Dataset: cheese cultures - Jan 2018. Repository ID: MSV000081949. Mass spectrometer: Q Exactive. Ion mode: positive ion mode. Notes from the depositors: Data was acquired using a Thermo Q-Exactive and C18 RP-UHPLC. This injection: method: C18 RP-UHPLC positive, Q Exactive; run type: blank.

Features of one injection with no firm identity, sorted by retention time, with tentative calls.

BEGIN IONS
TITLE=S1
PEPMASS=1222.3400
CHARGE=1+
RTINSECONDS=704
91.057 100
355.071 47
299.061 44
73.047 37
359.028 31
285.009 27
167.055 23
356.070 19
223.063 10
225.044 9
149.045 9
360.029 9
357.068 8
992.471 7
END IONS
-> Likely siloxane background ion. Confidence 0.95.

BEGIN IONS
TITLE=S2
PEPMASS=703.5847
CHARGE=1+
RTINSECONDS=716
703.584 100 C42H80NaO6+ (precursor)
57.070 68 C4H9+
71.086 56 C5H11+
95.085 34 C7H11+
81.070 32 C6H9+
85.101 27 C6H13+
109.101 23 C8H13+
425.361 19
226.951 18
99.080 18 C6H11O+
83.086 17 C6H11+
447.344 17 C26H48NaO4+
113.096 16 C7H13O+
97.101 14 C7H13+
END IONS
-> Tentative composition C42H80NaO6+.

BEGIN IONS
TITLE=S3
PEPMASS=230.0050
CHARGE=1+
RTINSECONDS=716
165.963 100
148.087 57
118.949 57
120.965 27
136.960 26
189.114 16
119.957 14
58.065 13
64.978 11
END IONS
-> Likely inorganic or metal-containing ion. Confidence 0.80.

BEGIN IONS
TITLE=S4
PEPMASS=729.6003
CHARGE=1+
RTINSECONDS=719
729.600 100 C44H82NaO6+ (precursor)
57.070 70 C4H9+
95.085 69 C7H11+
81.070 45 C6H9+
71.086 45 C5H11+
85.101 43 C6H13+
109.101 35 C8H13+
67.055 32 C5H7+
83.086 31 C6H11+
69.070 29 C5H9+
97.101 27 C7H13+
447.345 23
99.080 13 C6H11O+
425.364 13 C26H49O4+
END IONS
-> Tentative composition C44H82NaO6+.

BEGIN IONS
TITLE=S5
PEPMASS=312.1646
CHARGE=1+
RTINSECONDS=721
73.029 100 C3H5O2+
89.060 38 C4H9O2+
239.149 36 C10H23O6+ (loss of C2H3NO2)
133.086 12 C6H13O3+ (loss of C6H13NO5)
90.977 8
107.967 6
64.978 6
76.895 6
END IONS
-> C12H26NO8+; most likely C12H22O8 as [M+NH4]+. No structure assigned. Class: Carboxylic acids and derivatives. Confidence 0.74.
Chance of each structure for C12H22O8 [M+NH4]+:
- O=COCCOCCOCCOCCOCCOC=O (in silico) 18%
- other 82%

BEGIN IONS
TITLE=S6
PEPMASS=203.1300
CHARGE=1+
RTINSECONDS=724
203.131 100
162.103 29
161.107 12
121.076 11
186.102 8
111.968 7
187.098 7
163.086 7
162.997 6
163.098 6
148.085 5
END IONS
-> Losses from the precursor: NH3 to 186.102. Ranked ion formulas (unconfirmed): C11H15N4+ 0.83. If right, neutral C11H14N4, [M+H]+. Under C11H15N4+: fragments: 187.098 C10H11N4+, 186.102 C11H12N3+, 163.098 C8H11N4+, 162.103 C9H12N3+, 161.107 C10H13N2+, 121.076 C7H9N2+.

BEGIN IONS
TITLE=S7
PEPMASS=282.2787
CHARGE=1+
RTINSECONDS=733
282.278 100 C18H36NO+ (precursor)
90.976 42
83.086 29 C6H11+ (loss of C12H25NO)
69.070 28 C5H9+
240.268 25 C16H34N+ (loss of C2H2O)
118.972 25
145.982 22
60.045 20 C2H6NO+
97.101 14 C7H13+ (loss of C11H23NO)
57.070 10 C4H9+
71.982 10
111.116 9 C8H15+ (loss of C10H21NO)
71.086 8 C5H11+
218.180 8
END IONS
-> The ion is C18H36NO+. Confidence 1.00.
Chance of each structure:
- CCCCCCC=CCCCCCCCCNC(C)=O as [M+H]+ (in silico) 13%
- N-[(2S,3R)-3-hydroxyhexadecan-2-yl]acetamide, CCCCCCCCCCCCCC(O)C(C)NC(C)=O as [M+H-H2O]+ 8%
- other 79%

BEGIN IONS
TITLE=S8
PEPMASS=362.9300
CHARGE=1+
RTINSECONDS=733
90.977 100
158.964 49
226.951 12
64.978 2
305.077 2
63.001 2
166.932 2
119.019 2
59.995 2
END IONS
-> Likely salt cluster ion: C2H9O10SNa6+. Confidence 0.97.

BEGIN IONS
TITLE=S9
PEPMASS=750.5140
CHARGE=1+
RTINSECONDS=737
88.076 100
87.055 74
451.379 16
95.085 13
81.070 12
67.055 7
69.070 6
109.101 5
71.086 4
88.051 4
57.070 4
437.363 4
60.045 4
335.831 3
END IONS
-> Fragments with one fitting formula: 109.101 C8H13+, 95.085 C7H11+, 88.076 C4H10NO+, 87.055 C3H7N2O+, 81.070 C6H9+, 69.070 C5H9+, 67.055 C5H7+.

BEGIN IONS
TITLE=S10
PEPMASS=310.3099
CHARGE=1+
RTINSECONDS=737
310.309 100 C20H40NO+ (precursor)
90.977 40
175.034 34
83.086 32 C6H11+
69.070 28 C5H9+
268.301 18 C18H38N+ (loss of C2H2O)
97.101 15 C7H13+
57.070 13 C4H9+
64.978 8
111.117 7 C8H15+ (loss of C12H25NO)
55.055 7 C4H7+
53.919 6
52.042 6
51.914 5
END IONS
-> C20H40NO+; most likely C20H39NO as [M+H]+. No structure assigned. Confidence 0.83.
Chance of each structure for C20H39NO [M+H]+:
- N-[(Z)-octadec-9-enyl]acetamide, CCCCCCCCC=CCCCCCCCCNC(C)=O 34%
- other 66%

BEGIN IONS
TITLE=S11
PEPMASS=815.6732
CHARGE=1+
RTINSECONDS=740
321.240 100
95.085 58 C7H11+
71.086 57 C5H11+
57.070 56 C4H9+
81.070 40 C6H9+
85.101 37 C6H13+
293.208 34 C16H30NaO3+
815.668 32 C49H92NaO7+ (precursor)
109.101 28 C8H13+
83.086 23 C6H11+
69.070 22 C5H9+
97.101 10 C7H13+
322.243 10
559.427 10
END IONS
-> Tentative composition C49H92NaO7+.

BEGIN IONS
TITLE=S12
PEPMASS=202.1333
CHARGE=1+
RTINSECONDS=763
202.134 100 C12H16N3+ (precursor)
161.082 9
160.087 8 C9H10N3+ (loss of C3H6)
185.107 7 C12H13N2+ (loss of NH3)
162.102 7 C9H12N3+ (loss of C3H4)
161.107 6 C10H13N2+ (loss of C2H3N)
119.957 6
186.103 6 C11H12N3+ (loss of CH4)
END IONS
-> Tentative composition C12H16N3+. This scan alone may not settle the call. Confidence 0.76.

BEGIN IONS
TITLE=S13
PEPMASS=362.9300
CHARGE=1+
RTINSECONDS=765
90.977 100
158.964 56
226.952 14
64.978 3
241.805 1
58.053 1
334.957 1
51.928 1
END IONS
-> Likely salt cluster ion: C2H9O10SNa6+. Confidence 0.97.

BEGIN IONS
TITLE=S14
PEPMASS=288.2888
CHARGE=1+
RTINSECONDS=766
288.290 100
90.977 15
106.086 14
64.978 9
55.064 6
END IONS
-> Tentative composition C17H38NO2+.

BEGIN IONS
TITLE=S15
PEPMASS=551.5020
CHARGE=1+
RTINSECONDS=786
57.070 100 C4H9+
71.086 87 C5H11+
95.085 81 C7H11+
551.502 62 C35H67O4+ (precursor)
85.101 58 C6H13+
81.070 40 C6H9+
109.101 38 C8H13+
69.070 36 C5H9+
83.086 35 C6H11+
67.054 26 C5H7+
123.117 22 C9H15+
97.101 21 C7H13+
64.978 9
298.346 8
END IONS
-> Tentative composition C35H67O4+.

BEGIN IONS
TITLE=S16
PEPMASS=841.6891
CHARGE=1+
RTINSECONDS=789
319.224 100
71.086 43 C5H11+
57.070 31 C4H9+
95.086 29 C7H11+
81.070 24 C6H9+
85.101 16 C6H13+
841.688 15 C51H94NaO7+ (precursor)
585.449 15 C35H62NaO5+
67.055 14 C5H7+
109.101 14 C8H13+
83.085 13 C6H11+
69.070 11 C5H9+
320.227 6
99.080 6 C6H11O+
END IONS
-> Tentative composition C51H94NaO7+.

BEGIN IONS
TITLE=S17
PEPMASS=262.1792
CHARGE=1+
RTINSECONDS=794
262.180 100 C16H24NO2+ (precursor)
58.065 14 C3H8N+
57.070 7 C4H9+
91.077 7
79.952 5
59.023 5
END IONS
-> Tentative composition C16H24NO2+. Confidence 0.61.
Chance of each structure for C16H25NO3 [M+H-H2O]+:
- Axomadol, COc1cccc(C2(O)CC(O)CCC2CN(C)C)c1 30%
- other 70%

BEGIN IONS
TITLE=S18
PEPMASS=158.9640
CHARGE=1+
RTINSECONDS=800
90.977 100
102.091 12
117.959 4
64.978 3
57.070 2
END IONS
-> Likely inorganic or metal-containing ion. Confidence 0.80.

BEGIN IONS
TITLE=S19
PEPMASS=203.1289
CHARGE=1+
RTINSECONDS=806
203.129 100 C11H15N4+ (precursor)
162.102 31 C9H12N3+ (loss of C2H3N)
186.102 23 C11H12N3+ (loss of NH3)
121.076 20 C7H9N2+ (loss of C4H6N2)
163.085 7
162.998 6
163.098 6 C8H11N4+ (loss of C3H4)
187.098 5 C10H11N4+ (loss of CH4)
185.106 5
149.871 5
89.959 4
145.077 4 C9H9N2+ (loss of C2H6N2)
63.914 4
END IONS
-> The ion is C11H15N4+. This scan alone may not settle the call. Confidence 0.91.

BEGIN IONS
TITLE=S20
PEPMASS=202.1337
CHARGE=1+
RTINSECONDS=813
202.134 100 C12H16N3+ (precursor)
186.102 10 C11H12N3+ (loss of CH4)
160.086 8 C9H10N3+ (loss of C3H6)
161.107 8 C10H13N2+ (loss of C2H3N)
162.102 7 C9H12N3+ (loss of C3H4)
161.082 7
117.959 6
175.098 5
108.073 5
END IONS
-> Tentative composition C12H16N3+. This scan alone may not settle the call. Confidence 0.82.

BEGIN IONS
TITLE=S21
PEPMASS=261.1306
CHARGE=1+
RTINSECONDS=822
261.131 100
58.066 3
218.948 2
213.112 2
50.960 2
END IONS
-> The ion is C10H22NaO6+. This ion alone may not settle the call.

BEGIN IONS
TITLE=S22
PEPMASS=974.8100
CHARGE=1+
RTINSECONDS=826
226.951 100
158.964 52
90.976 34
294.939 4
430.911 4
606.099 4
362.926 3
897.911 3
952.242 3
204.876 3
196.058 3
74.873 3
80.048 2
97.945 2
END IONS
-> Likely salt cluster ion: C14H10O24F6Na13+. Confidence 0.88.

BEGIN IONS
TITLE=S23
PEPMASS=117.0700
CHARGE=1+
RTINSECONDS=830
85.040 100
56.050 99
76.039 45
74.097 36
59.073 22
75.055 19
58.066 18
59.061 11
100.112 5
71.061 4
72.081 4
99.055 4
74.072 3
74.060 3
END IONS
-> Unknown.

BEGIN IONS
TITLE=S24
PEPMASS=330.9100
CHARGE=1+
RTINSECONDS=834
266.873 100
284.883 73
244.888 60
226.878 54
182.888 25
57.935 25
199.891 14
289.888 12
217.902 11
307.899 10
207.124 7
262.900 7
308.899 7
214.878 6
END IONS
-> Likely inorganic or metal-containing ion. Confidence 0.80.

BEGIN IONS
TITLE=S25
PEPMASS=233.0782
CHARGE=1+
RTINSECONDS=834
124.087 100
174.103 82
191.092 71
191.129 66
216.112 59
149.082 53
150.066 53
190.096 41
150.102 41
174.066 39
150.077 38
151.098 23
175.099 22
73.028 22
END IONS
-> Fragments with one fitting formula: 73.028 C3H5O2+.

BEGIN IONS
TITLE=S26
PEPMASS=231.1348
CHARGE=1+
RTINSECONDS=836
231.137 100 C11H15N6+ (precursor)
149.082 67 C7H9N4+ (loss of C4H6N2)
189.114 55 C10H13N4+ (loss of CH2N2)
148.087 54 C8H10N3+ (loss of C3H5N3)
190.095 31
172.087 19 C10H10N3+ (loss of CH5N3)
149.071 16
150.077 8 C6H8N5+ (loss of C5H7N)
124.087 8 C6H10N3+ (loss of C5H5N3)
190.058 7
162.103 6 C9H12N3+ (loss of C2H3N3)
59.061 6 C2H7N2+ (loss of C9H8N4)
173.082 6 C9H9N4+ (loss of C2H6N2)
214.095 6
END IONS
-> Tentative composition C11H15N6+. Confidence 0.68.
Chance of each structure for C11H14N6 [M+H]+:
- Cc1cc(Nc2nc(C)cc(C)n2)nc(N)n1 (in silico) 12%
- Cc1cc(Nc2cc(C3CC3)[nH]n2)nc(N)n1 4%
- other 84%

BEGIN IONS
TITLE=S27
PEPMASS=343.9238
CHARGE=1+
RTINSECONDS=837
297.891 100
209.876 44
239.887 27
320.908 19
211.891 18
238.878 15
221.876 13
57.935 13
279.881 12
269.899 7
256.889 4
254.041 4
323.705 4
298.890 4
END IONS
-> Likely inorganic or metal-containing ion. Confidence 0.80.

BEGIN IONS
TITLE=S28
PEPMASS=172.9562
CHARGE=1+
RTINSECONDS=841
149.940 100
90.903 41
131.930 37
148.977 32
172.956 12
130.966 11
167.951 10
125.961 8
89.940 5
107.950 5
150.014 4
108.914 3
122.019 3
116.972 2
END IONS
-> Likely inorganic or metal-containing ion. Confidence 0.80.

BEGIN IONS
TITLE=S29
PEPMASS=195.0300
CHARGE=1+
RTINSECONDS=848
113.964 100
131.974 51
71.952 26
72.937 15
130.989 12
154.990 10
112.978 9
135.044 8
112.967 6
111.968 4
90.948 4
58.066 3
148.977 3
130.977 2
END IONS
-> Likely inorganic or metal-containing ion. Confidence 0.80.
